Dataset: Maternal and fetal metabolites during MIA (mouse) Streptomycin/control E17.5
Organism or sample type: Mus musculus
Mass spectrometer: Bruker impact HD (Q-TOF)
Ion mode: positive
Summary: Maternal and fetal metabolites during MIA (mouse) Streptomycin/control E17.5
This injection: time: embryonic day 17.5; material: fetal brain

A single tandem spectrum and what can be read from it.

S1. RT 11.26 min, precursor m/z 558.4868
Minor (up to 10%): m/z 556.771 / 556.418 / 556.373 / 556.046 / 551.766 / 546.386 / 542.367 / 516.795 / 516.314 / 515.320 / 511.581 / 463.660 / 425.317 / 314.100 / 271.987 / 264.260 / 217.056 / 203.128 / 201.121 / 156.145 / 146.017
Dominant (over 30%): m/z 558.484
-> The ion is C34H65NNaO3+. Another ion of the same compound would help confirm this.
